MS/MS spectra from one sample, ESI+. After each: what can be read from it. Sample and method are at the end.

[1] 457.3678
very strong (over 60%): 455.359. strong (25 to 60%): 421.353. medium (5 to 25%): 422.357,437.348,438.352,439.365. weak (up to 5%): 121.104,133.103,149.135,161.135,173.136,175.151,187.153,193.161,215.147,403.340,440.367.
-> Ranked ion formulas (unconfirmed): C30H49O3+ 0.66. Assuming C30H49O3+: fragments: 439.365 C30H47O2+, 421.353 C30H45O+, 403.340 C30H43+, 193.161 C13H21O+. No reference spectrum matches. tR 484 s.

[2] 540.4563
very strong (over 60%): 89.062,133.088. strong (25 to 60%): 177.114,327.207. medium (5 to 25%): 71.087 [C5H11+],85.104,99.117 [C7H15+],117.091 [C6H13O2+],127.151,134.090,141.166 [C10H21+],195.125 [C8H19O5+],197.229 [C14H29+],221.142,239.153,283.179,328.212,329.313,340.327 [C21H42NO2+],523.429,524.426,537.378. weak (up to 5%): 97.105,135.120,155.182,175.105,175.138,178.118,209.123,227.136,241.258,283.274,285.285,341.332,497.362,538.406.
-> Ion formula probably C32H62NO5+. This scan alone may not settle the call. tR 472 s.

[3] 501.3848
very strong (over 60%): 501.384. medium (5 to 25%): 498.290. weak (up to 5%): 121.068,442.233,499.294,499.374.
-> Ion formula probably C32H51O4+. What was isolated is the M+2 isotope of that ion. tR 489 s.

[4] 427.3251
very strong (over 60%): 381.322 [C27H41O+ loss of CH2O2],427.325 [C28H43O3+ (precursor)]. strong (25 to 60%): 340.281. medium (5 to 25%): 81.072 [C6H9+],95.087 [C7H11+],109.102 [C8H13+],121.103 [C9H13+],133.103 [C10H13+],135.122,137.135 [C10H17+],147.120,149.100,157.102 [C12H13+],173.135 [C13H17+],175.115 [C12H15O+],183.118 [C14H15+],187.114 [C13H15O+],197.135 [C15H17+],201.131 [C14H17O+],239.184,243.178 [C17H23O+],285.196,285.229,287.206 [C19H27O2+],289.182 [C18H25O3+],311.245,311.298 [C20H39O2+],325.260,339.271 [C24H35O+ loss of C4H8O2],341.287,353.292,353.327,382.323,393.357,409.317 [C28H41O2+ loss of H2O],425.334.
-> Composition C28H43O3+; not identified further. This scan alone may not settle the call. tR 487 s.

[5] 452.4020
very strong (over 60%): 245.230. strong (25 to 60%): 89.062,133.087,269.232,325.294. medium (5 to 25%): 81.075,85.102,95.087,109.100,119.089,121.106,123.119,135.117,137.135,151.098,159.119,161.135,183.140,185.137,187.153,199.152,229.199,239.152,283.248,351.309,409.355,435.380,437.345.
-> Losses from the precursor: NH3 to 435.380. Low-mass fragments fit 137.135 C10H17+, 123.119 C9H15+, 95.087 C7H11+, 89.062 C4H9O2+, 85.102 C6H13+. No confident formula. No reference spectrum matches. tR 476 s.

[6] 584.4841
very strong (over 60%): 133.089,177.115. strong (25 to 60%): 89.062,371.234,567.458. medium (5 to 25%): 71.089,85.104 [C6H13+],99.119 [C7H15+],117.094,134.091,141.166 [C10H21+],197.228 [C14H29+],221.141,283.184,285.285,327.207,329.312,568.456 [C33H62NO6+ loss of CH4],584.481. weak (up to 5%): 86.107,87.047,91.079,97.107,113.136,127.153,198.228,241.253 [C16H33O+],242.262,265.171,309.199,330.318,372.226,409.351,558.024,581.401,582.374.
-> Ion formula probably C34H66NO6+. The call may need more than this one scan. tR 471 s.

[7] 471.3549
very strong (over 60%): 411.332 [C28H43O2+ loss of CH4N2O]. strong (25 to 60%): 161.136,191.179 [C14H23+],369.323. medium (5 to 25%): 109.104,113.026 [C5H5O3+],119.085 [C9H11+],121.104 [C9H13+],123.117 [C9H15+],133.104,135.119 [C10H15+],147.119 [C11H15+],149.134 [C11H17+],159.120,185.012,197.013,203.182 [C15H23+],217.201,339.276,340.277,341.292,351.305,370.324,383.339,393.328 [C27H41N2+ loss of C2H6O3],407.335,412.335,435.335 [C29H43N2O+ loss of 2 H2O],436.335,453.345 [C29H45N2O2+ loss of H2O],454.339 [C29H44NO3+ loss of NH3],455.342,468.356,469.354.
-> Ion formula probably C29H47N2O3+. This scan alone may not settle the call. tR 483 s.

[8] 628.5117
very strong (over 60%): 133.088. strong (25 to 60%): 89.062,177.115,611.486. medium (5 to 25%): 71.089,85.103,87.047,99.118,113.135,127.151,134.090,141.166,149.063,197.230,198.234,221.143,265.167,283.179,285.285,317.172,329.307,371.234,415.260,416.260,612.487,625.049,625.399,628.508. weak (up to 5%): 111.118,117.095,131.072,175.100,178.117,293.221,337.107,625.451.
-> Losses from the precursor: NH3 to 611.486. Low-mass fragments fit 141.166 C10H21+, 113.135 C8H17+, 99.118 C7H15+, 85.103 C6H13+. No confident formula. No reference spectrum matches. tR 471 s.

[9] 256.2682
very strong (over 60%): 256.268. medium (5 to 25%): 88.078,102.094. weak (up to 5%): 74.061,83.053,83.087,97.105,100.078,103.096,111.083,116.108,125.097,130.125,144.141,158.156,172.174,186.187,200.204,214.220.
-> Low-mass fragments fit 102.094 C5H12NO+, 88.078 C4H10NO+. No confident formula. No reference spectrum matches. tR 467 s.

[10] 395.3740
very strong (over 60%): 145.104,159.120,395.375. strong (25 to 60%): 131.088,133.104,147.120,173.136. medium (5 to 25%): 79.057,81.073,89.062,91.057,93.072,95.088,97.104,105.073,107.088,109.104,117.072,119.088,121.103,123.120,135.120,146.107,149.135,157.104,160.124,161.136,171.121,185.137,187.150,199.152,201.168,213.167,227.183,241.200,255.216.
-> Low-mass fragments fit 149.135 C11H17+, 121.103 C9H13+, 95.088 C7H11+, 93.072 C7H9+. No confident formula. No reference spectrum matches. tR 467 s.

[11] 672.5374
very strong (over 60%): 89.061,133.088. strong (25 to 60%): 177.115. medium (5 to 25%): 71.088,85.103 [C6H13+],127.151,135.105,197.230,221.141,241.254 [C16H33O+],285.283 [C18H37O2+],329.310,459.292,655.510,656.513,669.442,672.540 [C38H74NO8+ (precursor)]. weak (up to 5%): 69.074,97.102,113.134,141.167,149.062,175.097,178.120,233.084,286.286,309.195,353.226,460.288,669.395,670.442.
-> Ion formula probably C38H74NO8+. This scan alone may not settle the call. tR 482 s.

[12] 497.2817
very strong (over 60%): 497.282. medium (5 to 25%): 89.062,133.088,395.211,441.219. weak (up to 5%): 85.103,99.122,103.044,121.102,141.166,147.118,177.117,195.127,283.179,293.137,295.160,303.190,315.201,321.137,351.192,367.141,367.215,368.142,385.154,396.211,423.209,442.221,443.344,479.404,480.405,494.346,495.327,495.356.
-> Losses from the precursor: C4H8 to 441.219. Low-mass fragments fit 141.166 C10H21+, 85.103 C6H13+. No confident formula. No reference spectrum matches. tR 464 s.

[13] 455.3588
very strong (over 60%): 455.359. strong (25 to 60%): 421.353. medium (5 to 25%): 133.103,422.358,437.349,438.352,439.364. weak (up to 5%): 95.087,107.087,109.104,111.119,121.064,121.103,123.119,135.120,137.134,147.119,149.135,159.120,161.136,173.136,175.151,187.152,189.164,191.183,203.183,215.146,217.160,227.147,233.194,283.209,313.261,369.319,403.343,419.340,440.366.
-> Losses from the precursor: H2O to 437.349. Low-mass fragments fit 121.103 C9H13+, 95.087 C7H11+. Ranked ion formulas (unconfirmed): C27H51O3S+ 0.09. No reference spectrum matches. tR 485 s.

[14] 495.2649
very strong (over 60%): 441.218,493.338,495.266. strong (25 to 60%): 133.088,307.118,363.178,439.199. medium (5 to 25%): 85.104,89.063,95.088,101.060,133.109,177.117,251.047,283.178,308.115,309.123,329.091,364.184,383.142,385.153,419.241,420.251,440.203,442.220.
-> Ion formula probably C30H40O4P+. This scan alone may not settle the call. tR 486 s.

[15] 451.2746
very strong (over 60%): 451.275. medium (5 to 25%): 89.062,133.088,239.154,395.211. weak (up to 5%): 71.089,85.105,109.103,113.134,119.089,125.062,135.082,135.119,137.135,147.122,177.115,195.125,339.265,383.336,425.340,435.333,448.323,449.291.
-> Losses from the precursor: C4H8 to 395.211. Low-mass fragments fit 135.119 C10H15+, 125.062 C7H9O2+, 113.134 C8H17+, 109.103 C8H13+, 89.062 C4H9O2+. No confident formula. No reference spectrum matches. tR 474 s.

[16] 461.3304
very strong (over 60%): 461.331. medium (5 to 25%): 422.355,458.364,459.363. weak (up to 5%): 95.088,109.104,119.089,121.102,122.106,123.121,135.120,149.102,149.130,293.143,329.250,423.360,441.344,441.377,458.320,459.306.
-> Low-mass fragments fit 109.104 C8H13+, 95.088 C7H11+. No confident formula. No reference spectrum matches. tR 486 s.

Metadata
Organism or sample type: Homo sapiens
Acquired on: maXis
Preparation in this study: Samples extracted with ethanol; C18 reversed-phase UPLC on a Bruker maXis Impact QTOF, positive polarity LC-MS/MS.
Material: oral cavity swab
Clinical group: healthy late preterm infant
Method: C18 RP-UPLC maXis Impact positive mode
Repository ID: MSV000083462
